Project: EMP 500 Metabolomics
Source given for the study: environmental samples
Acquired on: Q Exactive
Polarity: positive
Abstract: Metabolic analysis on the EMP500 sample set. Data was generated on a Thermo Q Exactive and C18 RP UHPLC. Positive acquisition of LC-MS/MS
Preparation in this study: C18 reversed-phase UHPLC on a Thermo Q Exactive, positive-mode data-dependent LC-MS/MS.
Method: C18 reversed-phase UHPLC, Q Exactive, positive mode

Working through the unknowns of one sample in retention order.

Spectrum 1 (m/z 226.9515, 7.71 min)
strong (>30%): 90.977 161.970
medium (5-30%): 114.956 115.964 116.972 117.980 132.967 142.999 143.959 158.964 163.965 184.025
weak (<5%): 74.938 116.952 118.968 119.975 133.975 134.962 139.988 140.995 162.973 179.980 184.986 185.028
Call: Likely inorganic or metal-containing ion. Estimated probability 0.80.

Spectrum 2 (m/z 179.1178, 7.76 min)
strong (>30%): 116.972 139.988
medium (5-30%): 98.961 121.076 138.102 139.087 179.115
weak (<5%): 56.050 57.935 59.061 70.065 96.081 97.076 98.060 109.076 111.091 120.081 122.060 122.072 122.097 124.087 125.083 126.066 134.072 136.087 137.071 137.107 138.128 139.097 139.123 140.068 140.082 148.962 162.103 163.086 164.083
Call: Tentative composition C10H15N2O+. The call may need more than this one scan. Much of the strong signal is not assigned to this ion.

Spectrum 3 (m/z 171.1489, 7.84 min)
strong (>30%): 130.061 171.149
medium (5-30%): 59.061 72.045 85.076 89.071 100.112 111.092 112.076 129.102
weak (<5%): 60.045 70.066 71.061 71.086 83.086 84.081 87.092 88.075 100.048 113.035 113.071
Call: C9H19N2O+; most likely C9H18N2O as [M+H]+. No structure assigned. Much of the strong signal is not assigned to this ion.

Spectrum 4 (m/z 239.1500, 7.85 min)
strong (>30%): 89.060 [C4H9O2+] 133.086 [C6H13O3+]
medium (5-30%): 73.029 [C3H5O2+] 90.977 180.038 195.122 [C8H19O5+ (loss of C2H4O)] 239.154
Call: [M+H]+ of C10H22O6, probably pentaethylene glycol, OCCOCCOCCOCCOCCO. Likely class: Organooxygen compounds. Estimated probability 0.86.
Ranked candidates for C10H22O6 [M+H]+: pentaethylene glycol, OCCOCCOCCOCCOCCO: 86%; not listed: 14%

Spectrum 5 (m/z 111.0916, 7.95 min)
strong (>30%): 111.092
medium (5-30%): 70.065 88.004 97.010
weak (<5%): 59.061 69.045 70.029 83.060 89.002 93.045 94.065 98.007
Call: The ion is C6H11N2+.

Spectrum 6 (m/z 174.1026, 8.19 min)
strong (>30%): 118.086 135.092 [C8H11N2+ (loss of C2HN)] 136.087 [C7H10N3+ (loss of C3H2)] 136.099 159.092
medium (5-30%): 59.061 [C2H7N2+] 94.065 [C6H8N+ (loss of C4H4N2)] 95.060 [C5H7N2+ (loss of C5H5N)] 108.081 [C7H10N+ (loss of C3H2N2)] 109.076 [C6H9N2+ (loss of C4H3N)] 110.084 118.065 [C8H8N+ (loss of C2H4N2)] 119.085 [C9H11+ (loss of CHN3)] 121.076 [C7H9N2+ (loss of C3H3N)] 122.084 132.081 [C9H10N+ (loss of CH2N2)] 133.076 [C8H9N2+ (loss of C2H3N)] 134.071 [C7H8N3+ (loss of C3H4)] 134.096 [C9H12N+ (loss of CN2)] 135.055 136.076 136.112 137.094 147.091 [C9H11N2+ (loss of HCN)] 148.087 [C8H10N3+ (loss of C2H2)] 149.107 154.097 158.071 [C9H8N3+ (loss of CH4)] 158.097 159.066 160.087 [C9H10N3+ (loss of CH2)] 160.099 161.095 [C9H11N3+•]
weak (<5%): 93.045 107.060 [C6H7N2+ (loss of C4H5N)] 153.009
Call: Tentative composition C10H12N3+. A better scan would help confirm this. Estimated probability 0.71.

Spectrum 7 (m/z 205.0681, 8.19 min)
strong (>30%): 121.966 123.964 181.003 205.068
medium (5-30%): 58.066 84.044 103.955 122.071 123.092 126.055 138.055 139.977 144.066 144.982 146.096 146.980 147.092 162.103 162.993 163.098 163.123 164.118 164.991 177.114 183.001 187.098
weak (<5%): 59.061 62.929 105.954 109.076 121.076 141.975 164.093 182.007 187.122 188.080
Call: By mass alone: 109.076 C6H9N2+, 84.044 C4H6NO+, 58.066 C3H8N+. No formula scored well. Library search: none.

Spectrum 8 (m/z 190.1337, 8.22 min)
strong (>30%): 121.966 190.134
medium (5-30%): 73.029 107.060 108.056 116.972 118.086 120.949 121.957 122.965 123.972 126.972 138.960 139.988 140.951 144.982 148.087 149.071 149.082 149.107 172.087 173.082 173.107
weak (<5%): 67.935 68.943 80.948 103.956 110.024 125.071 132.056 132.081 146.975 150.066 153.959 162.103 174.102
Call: Tentative composition C11H16N3+. The call may need more than this one scan.

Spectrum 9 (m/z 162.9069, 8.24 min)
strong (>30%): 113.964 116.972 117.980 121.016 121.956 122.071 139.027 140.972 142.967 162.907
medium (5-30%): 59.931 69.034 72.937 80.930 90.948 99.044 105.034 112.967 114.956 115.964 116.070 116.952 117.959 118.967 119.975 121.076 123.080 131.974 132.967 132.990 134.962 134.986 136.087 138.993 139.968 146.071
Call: Likely inorganic or metal-containing ion. Estimated probability 0.80.

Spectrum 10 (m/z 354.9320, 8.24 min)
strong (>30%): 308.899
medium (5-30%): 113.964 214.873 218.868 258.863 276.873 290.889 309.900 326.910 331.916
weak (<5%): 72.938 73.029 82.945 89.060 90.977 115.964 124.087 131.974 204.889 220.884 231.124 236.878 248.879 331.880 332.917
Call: Likely inorganic or metal-containing ion. Estimated probability 0.80.

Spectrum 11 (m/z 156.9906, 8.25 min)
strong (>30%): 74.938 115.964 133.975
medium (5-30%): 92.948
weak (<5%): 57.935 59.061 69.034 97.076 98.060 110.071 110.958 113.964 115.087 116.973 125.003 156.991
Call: Likely inorganic or metal-containing ion. Estimated probability 0.80.

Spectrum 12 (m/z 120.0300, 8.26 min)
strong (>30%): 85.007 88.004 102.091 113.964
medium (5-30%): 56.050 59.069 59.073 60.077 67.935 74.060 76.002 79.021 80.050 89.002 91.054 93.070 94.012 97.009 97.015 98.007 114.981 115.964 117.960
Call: Precursor loses CH4O to 88.004. No formula scored well. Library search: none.

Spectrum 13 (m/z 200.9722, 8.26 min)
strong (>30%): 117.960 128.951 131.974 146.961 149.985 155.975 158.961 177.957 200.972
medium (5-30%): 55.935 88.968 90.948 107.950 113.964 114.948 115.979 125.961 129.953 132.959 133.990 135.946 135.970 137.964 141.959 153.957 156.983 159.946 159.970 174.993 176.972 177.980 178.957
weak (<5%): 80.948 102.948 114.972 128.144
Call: Reads as iron adduct ion (FeC5H7NO4+). A better scan would help confirm this. Estimated probability 0.95.

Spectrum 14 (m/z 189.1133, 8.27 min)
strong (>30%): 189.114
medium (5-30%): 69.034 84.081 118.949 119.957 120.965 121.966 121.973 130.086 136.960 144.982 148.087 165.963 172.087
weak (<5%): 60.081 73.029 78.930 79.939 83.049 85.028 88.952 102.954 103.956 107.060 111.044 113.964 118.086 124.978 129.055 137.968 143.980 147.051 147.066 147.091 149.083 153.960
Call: The ion is C10H13N4+. A better scan would help confirm this. Much of the strong signal is not assigned to this ion.

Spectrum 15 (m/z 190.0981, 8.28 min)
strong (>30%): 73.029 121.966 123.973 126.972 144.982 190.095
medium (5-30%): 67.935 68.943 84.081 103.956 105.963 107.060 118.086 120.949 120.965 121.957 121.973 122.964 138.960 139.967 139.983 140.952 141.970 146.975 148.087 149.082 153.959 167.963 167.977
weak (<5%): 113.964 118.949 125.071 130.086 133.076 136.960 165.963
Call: Likely inorganic or metal-containing ion. Estimated probability 0.80.

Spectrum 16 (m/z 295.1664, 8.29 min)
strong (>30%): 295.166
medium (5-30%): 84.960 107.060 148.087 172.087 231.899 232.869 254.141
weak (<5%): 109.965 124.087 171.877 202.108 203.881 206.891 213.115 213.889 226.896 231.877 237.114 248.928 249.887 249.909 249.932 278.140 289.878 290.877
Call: Possibly a dimer of the ion at 148.087. Precursor loses NH3 to 278.140. Ranked ion formulas (unconfirmed): C16H19N6+ (score 0.63, explains 51%). The first would be C16H18N6 as [M+H]+. Under C16H19N6+: fragment formulas: 278.140 C16H16N5+, 254.141 C14H16N5+, 237.114 C14H13N4+, 213.115 C12H13N4+, 202.108 C10H12N5+, 172.087 C10H10N3+, 148.087 C8H10N3+, 124.087 C6H10N3+, 107.060 C6H7N2+. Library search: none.
